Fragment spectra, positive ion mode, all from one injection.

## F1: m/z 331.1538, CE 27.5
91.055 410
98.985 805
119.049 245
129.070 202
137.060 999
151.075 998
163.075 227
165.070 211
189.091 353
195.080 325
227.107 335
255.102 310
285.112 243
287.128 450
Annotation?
C19H23O5+; most likely C19H22O5 as [M+H]+. No structure assigned.
Peaks:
  91.055: C7H7+
  119.049: C8H7O+
  129.070: C10H9+
  137.060: C8H9O2+ loss of C11H14O3
  151.075: C9H11O2+ loss of C10H12O3
  163.075: C10H11O2+ loss of C9H12O3
  165.070: C13H9+ loss of C6H14O5
  189.091: C12H13O2+ loss of C7H10O3
  195.080: C14H11O+ loss of C5H12O4
  227.107: C15H15O2+ loss of C4H8O3
  255.102: C16H15O3+ loss of C3H8O2
  285.112: C17H17O4+ loss of C2H6O
  287.128: C17H19O4+ loss of C2H4O

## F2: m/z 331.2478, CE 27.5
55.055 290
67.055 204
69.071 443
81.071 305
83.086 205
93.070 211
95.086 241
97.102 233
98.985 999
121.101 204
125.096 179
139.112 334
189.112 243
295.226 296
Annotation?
C18H35O5+; most likely C18H34O5 as [M+H]+. No structure assigned.
Peaks:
  55.055: C4H7+
  67.055: C5H7+
  69.071: C5H9+
  81.071: C6H9+
  83.086: C6H11+
  93.070: C7H9+
  95.086: C7H11+
  97.102: C7H13+
  121.101: C9H13+
  125.096: C8H13O+
  139.112: C9H15O+ loss of C9H20O4
  189.112: C9H17O4+ loss of C9H18O

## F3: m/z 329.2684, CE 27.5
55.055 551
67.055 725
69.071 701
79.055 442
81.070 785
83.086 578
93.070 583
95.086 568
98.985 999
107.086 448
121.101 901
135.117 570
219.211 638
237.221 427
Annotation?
By mass alone: 121.101 C9H13+, 107.086 C8H11+, 95.086 C7H11+, 93.070 C7H9+, 83.086 C6H11+, 81.070 C6H9+, 79.055 C6H7+.

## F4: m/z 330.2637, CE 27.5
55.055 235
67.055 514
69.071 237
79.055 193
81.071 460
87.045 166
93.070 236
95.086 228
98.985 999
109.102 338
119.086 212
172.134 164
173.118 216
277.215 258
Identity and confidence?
C18H36NO4+; most likely C18H32O4 as [M+NH4]+. No structure assigned.
Peaks:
  55.055: C4H7+
  67.055: C5H7+
  69.071: C5H9+
  79.055: C6H7+
  81.071: C6H9+
  87.045: C4H7O2+
  93.070: C7H9+
  95.086: C7H11+
  109.102: C8H13+
  119.086: C9H11+
  172.134: C9H18NO2+ loss of C9H18O2
  173.118: C9H17O3+ loss of C9H19NO

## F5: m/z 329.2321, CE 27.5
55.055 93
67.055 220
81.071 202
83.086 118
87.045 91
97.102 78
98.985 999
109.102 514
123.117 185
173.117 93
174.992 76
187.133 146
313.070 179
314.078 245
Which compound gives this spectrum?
By mass alone: 173.117 C9H17O3+, 123.117 C9H15+, 109.102 C8H13+, 97.102 C7H13+, 87.045 C4H7O2+, 83.086 C6H11+, 81.071 C6H9+.

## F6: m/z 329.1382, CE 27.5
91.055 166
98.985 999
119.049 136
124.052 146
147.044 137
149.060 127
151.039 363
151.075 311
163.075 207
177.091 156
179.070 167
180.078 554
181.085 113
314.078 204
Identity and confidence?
C19H21O5+; most likely C19H20O5 as [M+H]+. No structure assigned.
Peaks:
  91.055: C7H7+
  119.049: C8H7O+
  124.052: C7H8O2+•
  147.044: C9H7O2+ loss of C10H14O3
  149.060: C9H9O2+ loss of C10H12O3
  151.039: C8H7O3+ loss of C11H14O2
  151.075: C9H11O2+ loss of C10H10O3
  163.075: C10H11O2+ loss of C9H10O3
  177.091: C11H13O2+ loss of C8H8O3
  179.070: C10H11O3+ loss of C9H10O2
  180.078: C10H12O3+•
  181.085: C10H13O3+ loss of C9H8O2
Structure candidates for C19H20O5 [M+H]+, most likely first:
  23% CC=Cc1ccc(OC(C)C(=O)c2ccc(O)c(OC)c2)c(O)c1 (in silico)
  77% none of these

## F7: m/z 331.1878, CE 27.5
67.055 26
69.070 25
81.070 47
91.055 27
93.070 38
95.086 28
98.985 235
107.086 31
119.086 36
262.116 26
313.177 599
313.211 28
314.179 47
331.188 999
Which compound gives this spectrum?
C18H28NaO4+; most likely C18H28O4 as [M+Na]+. No structure assigned.
Peaks:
  67.055: C5H7+
  69.070: C5H9+
  81.070: C6H9+
  91.055: C7H7+
  93.070: C7H9+
  95.086: C7H11+
  107.086: C8H11+
  119.086: C9H11+
  313.177: C18H26NaO3+ loss of H2O
  331.188: C18H28NaO4+ (precursor)

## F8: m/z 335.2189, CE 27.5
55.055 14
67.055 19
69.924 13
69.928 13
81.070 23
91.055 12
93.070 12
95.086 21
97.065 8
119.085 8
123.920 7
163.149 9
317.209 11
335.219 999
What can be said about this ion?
Tentative composition C18H32NaO4+.
Peaks:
  55.055: C4H7+
  67.055: C5H7+
  81.070: C6H9+
  91.055: C7H7+
  93.070: C7H9+
  95.086: C7H11+
  97.065: C6H9O+
  119.085: C9H11+
  163.149: C12H19+ loss of C6H13NaO4
  317.209: C18H30NaO3+ loss of H2O
  335.219: C18H32NaO4+ (precursor)

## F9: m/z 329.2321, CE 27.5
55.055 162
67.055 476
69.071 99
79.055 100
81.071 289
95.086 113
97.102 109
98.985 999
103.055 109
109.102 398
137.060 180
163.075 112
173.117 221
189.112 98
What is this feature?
Tentative composition C18H33O5+. This spectrum alone may not be enough to confirm it.
Peaks:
  55.055: C4H7+
  67.055: C5H7+
  69.071: C5H9+
  79.055: C6H7+
  81.071: C6H9+
  95.086: C7H11+
  97.102: C7H13+
  103.055: C8H7+
  109.102: C8H13+
  137.060: C8H9O2+ loss of C10H24O3
  163.075: C10H11O2+ loss of C8H22O3
  173.117: C9H17O3+ loss of C9H16O2
  189.112: C9H17O4+ loss of C9H16O

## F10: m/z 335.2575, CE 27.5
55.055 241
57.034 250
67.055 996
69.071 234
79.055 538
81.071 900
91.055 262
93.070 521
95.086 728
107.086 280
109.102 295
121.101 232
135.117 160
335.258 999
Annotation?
Tentatively the lipid MG 18:3 (C21H36O4, [M+H-H2O]+).
Peaks:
  55.055: C4H7+
  57.034: C3H5O+
  67.055: C5H7+
  69.071: C5H9+
  79.055: C6H7+
  81.071: C6H9+
  91.055: C7H7+
  93.070: C7H9+
  95.086: C7H11+
  107.086: C8H11+
  109.102: C8H13+
  121.101: C9H13+
  135.117: C10H15+
  335.258: C21H35O3+ (precursor)

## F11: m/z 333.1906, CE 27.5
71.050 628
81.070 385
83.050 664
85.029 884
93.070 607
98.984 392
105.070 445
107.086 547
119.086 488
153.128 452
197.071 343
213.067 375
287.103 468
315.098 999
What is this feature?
C16H29O7+; most likely C16H28O7 as [M+H]+. No structure assigned.
Peaks:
  71.050: C4H7O+
  81.070: C6H9+
  83.050: C5H7O+
  85.029: C4H5O2+
  93.070: C7H9+
  105.070: C8H9+
  107.086: C8H11+
  119.086: C9H11+
  153.128: C10H17O+ loss of C6H12O6

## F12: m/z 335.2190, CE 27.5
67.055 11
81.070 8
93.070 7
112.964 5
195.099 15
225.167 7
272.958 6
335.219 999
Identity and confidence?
Tentative composition C18H32NaO4+.
Peaks:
  67.055: C5H7+
  81.070: C6H9+
  93.070: C7H9+
  195.099: C9H16NaO3+ loss of C9H16O
  335.219: C18H32NaO4+ (precursor)
Structure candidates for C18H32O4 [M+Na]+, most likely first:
  14% CCCCCCC12CCC(O)C1(CCCCCCC(=O)O)O2
  3% COC1CCC(C(=O)OCC2CCC(C)C(OC)C2)CC1C
  83% none of these

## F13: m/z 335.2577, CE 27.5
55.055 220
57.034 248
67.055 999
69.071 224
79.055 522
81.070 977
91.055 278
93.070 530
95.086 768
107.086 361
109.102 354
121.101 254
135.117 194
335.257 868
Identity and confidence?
Tentatively the lipid MG 18:3 (C21H36O4, [M+H-H2O]+).
Peaks:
  55.055: C4H7+
  57.034: C3H5O+
  67.055: C5H7+
  69.071: C5H9+
  79.055: C6H7+
  81.070: C6H9+
  91.055: C7H7+
  93.070: C7H9+
  95.086: C7H11+
  107.086: C8H11+
  109.102: C8H13+
  121.101: C9H13+
  135.117: C10H15+
  335.257: C21H35O3+ (precursor)

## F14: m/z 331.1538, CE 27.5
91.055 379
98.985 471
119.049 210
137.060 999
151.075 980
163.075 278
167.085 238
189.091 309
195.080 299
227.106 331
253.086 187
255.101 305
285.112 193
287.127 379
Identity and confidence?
C19H23O5+; most likely C19H22O5 as [M+H]+. No structure assigned.
Peaks:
  91.055: C7H7+
  119.049: C8H7O+
  137.060: C8H9O2+ loss of C11H14O3
  151.075: C9H11O2+ loss of C10H12O3
  163.075: C10H11O2+ loss of C9H12O3
  167.085: C13H11+ loss of C6H12O5
  189.091: C12H13O2+ loss of C7H10O3
  195.080: C14H11O+ loss of C5H12O4
  227.106: C15H15O2+ loss of C4H8O3
  253.086: C16H13O3+ loss of C3H10O2
  255.101: C16H15O3+ loss of C3H8O2
  285.112: C17H17O4+ loss of C2H6O
  287.127: C17H19O4+ loss of C2H4O

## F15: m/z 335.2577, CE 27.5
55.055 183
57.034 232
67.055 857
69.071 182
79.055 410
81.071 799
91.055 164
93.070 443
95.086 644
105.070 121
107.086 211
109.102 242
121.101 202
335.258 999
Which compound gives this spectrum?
Tentatively the lipid MG 18:3 (C21H36O4, [M+H-H2O]+).
Peaks:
  55.055: C4H7+
  57.034: C3H5O+
  67.055: C5H7+
  69.071: C5H9+
  79.055: C6H7+
  81.071: C6H9+
  91.055: C7H7+
  93.070: C7H9+
  95.086: C7H11+
  105.070: C8H9+
  107.086: C8H11+
  109.102: C8H13+
  121.101: C9H13+
  335.258: C21H35O3+ (precursor)

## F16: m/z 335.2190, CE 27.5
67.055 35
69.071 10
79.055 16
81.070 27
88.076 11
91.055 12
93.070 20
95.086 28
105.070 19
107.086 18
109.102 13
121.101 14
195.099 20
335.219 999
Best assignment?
C18H32NaO4+; most likely C18H32O4 as [M+Na]+. No structure assigned.
Peaks:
  67.055: C5H7+
  69.071: C5H9+
  79.055: C6H7+
  81.070: C6H9+
  91.055: C7H7+
  93.070: C7H9+
  95.086: C7H11+
  105.070: C8H9+
  107.086: C8H11+
  109.102: C8H13+
  121.101: C9H13+
  195.099: C9H16NaO3+ loss of C9H16O
  335.219: C18H32NaO4+ (precursor)

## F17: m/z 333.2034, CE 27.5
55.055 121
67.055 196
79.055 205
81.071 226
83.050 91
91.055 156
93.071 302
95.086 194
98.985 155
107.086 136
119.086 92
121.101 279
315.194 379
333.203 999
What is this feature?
Precursor loses H2O to 315.194. Ranked ion formulas (unconfirmed): C18H30NaO4+ 0.55. If right, neutral C18H30O4, [M+Na]+. If C18H30NaO4+: fragment formulas: 315.194 C18H28NaO3+, 121.101 C9H13+, 119.086 C9H11+, 107.086 C8H11+, 95.086 C7H11+, 93.071 C7H9+, 91.055 C7H7+, 83.050 C5H7O+, 81.071 C6H9+, 79.055 C6H7+, 67.055 C5H7+, 55.055 C4H7+.

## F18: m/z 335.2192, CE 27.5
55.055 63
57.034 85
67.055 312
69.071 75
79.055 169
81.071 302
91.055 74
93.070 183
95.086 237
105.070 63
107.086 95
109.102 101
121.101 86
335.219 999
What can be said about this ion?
C18H32NaO4+; most likely C18H32O4 as [M+Na]+. No structure assigned.
Peaks:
  55.055: C4H7+
  57.034: C3H5O+
  67.055: C5H7+
  69.071: C5H9+
  79.055: C6H7+
  81.071: C6H9+
  91.055: C7H7+
  93.070: C7H9+
  95.086: C7H11+
  105.070: C8H9+
  107.086: C8H11+
  109.102: C8H13+
  121.101: C9H13+
  335.219: C18H32NaO4+ (precursor)

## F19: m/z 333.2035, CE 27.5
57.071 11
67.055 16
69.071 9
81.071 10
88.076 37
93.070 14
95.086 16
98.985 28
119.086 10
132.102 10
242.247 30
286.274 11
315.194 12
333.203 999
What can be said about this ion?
Tentative composition C18H30NaO4+.
Peaks:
  57.071: C4H9+
  67.055: C5H7+
  69.071: C5H9+
  81.071: C6H9+
  93.070: C7H9+
  95.086: C7H11+
  119.086: C9H11+
  315.194: C18H28NaO3+ loss of H2O
  333.203: C18H30NaO4+ (precursor)

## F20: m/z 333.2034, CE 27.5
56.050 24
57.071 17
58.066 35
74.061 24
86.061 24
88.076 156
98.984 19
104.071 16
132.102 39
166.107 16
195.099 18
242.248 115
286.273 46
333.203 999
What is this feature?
By mass alone: 132.102 C6H14NO2+, 104.071 C4H10NO2+, 88.076 C4H10NO+, 86.061 C4H8NO+, 74.061 C3H8NO+.

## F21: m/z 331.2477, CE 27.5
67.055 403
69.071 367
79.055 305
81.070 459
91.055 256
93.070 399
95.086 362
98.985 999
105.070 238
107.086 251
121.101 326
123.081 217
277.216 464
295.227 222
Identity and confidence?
C18H35O5+; most likely C18H34O5 as [M+H]+. No structure assigned.
Peaks:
  67.055: C5H7+
  69.071: C5H9+
  79.055: C6H7+
  81.070: C6H9+
  91.055: C7H7+
  93.070: C7H9+
  95.086: C7H11+
  105.070: C8H9+
  107.086: C8H11+
  121.101: C9H13+
  123.081: C8H11O+
  277.216: C18H29O2+ loss of 3 H2O
  295.227: C18H31O3+ loss of 2 H2O

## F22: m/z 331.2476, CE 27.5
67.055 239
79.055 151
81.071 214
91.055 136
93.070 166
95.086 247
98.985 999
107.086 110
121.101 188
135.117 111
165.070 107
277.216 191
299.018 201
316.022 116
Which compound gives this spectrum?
C18H35O5+; most likely C18H34O5 as [M+H]+. No structure assigned.
Peaks:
  67.055: C5H7+
  79.055: C6H7+
  81.071: C6H9+
  91.055: C7H7+
  93.070: C7H9+
  95.086: C7H11+
  107.086: C8H11+
  121.101: C9H13+
  135.117: C10H15+ loss of C8H20O5
  277.216: C18H29O2+ loss of 3 H2O

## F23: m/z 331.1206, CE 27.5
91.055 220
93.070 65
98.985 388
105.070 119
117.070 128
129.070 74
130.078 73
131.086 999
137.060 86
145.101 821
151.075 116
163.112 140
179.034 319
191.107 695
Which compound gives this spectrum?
By mass alone: 163.112 C11H15O+, 145.101 C11H13+, 131.086 C10H11+, 129.070 C10H9+, 117.070 C9H9+, 105.070 C8H9+, 93.070 C7H9+, 91.055 C7H7+. Ranked ion formulas (unconfirmed): C15H23O6S+ 0.37.

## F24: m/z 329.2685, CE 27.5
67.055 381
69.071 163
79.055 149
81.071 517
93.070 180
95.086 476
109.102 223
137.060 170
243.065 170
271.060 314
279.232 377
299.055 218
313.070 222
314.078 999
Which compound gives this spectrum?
Ion formula C19H37O4+; adduct and structure open.
Peaks:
  67.055: C5H7+
  69.071: C5H9+
  79.055: C6H7+
  81.071: C6H9+
  93.070: C7H9+
  95.086: C7H11+
  109.102: C8H13+
  137.060: C8H9O2+ loss of C11H28O2
  279.232: C18H31O2+ loss of CH6O2

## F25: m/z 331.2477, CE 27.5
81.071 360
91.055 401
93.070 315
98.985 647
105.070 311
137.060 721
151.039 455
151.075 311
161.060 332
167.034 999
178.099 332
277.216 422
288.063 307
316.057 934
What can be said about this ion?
Precursor loses 3 H2O to 277.216. By mass alone: 105.070 C8H9+, 93.070 C7H9+, 91.055 C7H7+, 81.071 C6H9+.

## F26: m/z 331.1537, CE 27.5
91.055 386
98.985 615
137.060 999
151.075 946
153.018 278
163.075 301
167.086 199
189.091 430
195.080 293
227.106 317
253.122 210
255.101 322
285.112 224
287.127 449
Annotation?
C19H23O5+; most likely C19H22O5 as [M+H]+. No structure assigned.
Peaks:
  91.055: C7H7+
  137.060: C8H9O2+ loss of C11H14O3
  151.075: C9H11O2+ loss of C10H12O3
  153.018: C7H5O4+ loss of C12H18O
  163.075: C10H11O2+ loss of C9H12O3
  167.086: C13H11+ loss of C6H12O5
  189.091: C12H13O2+ loss of C7H10O3
  195.080: C14H11O+ loss of C5H12O4
  227.106: C15H15O2+ loss of C4H8O3
  253.122: C17H17O2+ loss of C2H6O3
  255.101: C16H15O3+ loss of C3H8O2
  285.112: C17H17O4+ loss of C2H6O
  287.127: C17H19O4+ loss of C2H4O

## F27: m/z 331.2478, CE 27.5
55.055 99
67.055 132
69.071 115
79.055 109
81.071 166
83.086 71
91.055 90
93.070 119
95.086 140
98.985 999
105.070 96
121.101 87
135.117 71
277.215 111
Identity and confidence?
C18H35O5+; most likely C18H34O5 as [M+H]+. No structure assigned.

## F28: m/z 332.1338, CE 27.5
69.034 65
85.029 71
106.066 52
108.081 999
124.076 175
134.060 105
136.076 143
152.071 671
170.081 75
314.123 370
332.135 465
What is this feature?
[M+H]+ of C14H21NO8; a weak lead is Pyridoxine + O-Hex, Cc1ncc(COC2OC(CO)C(O)C(O)C2O)c(CO)c1O or something close to it. Likely class: Pyridines and derivatives.
Peaks:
  69.034: C4H5O+
  85.029: C4H5O2+
  106.066: C7H8N+
  108.081: C7H10N+
  124.076: C7H10NO+
  134.060: C8H8NO+ loss of C6H14O7
  136.076: C8H10NO+ loss of C6H12O7
  152.071: C8H10NO2+ loss of C6H12O6
  170.081: C8H12NO3+ loss of C6H10O5
  314.123: C14H20NO7+ loss of H2O
  332.135: C14H22NO8+ (precursor)
Structure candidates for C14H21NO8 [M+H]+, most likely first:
  24% Pyridoxine + O-Hex, Cc1ncc(COC2OC(CO)C(O)C(O)C2O)c(CO)c1O
  6% Cc1ncc(COCC2OC(O)C(O)C(O)C2O)c(CO)c1O
  4% Cc1ncc(COC2(CO)OC(CO)C(O)C2O)c(CO)c1O
  66% none of these

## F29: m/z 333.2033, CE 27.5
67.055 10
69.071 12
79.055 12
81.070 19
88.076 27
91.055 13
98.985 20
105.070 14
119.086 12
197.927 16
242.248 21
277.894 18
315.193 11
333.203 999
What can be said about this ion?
Tentative composition C18H30NaO4+.
Peaks:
  67.055: C5H7+
  69.071: C5H9+
  79.055: C6H7+
  81.070: C6H9+
  91.055: C7H7+
  105.070: C8H9+
  119.086: C9H11+
  315.193: C18H28NaO3+ loss of H2O
  333.203: C18H30NaO4+ (precursor)

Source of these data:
Study organism: Callistemon rigidus
Instrument: Q Exactive
Dataset: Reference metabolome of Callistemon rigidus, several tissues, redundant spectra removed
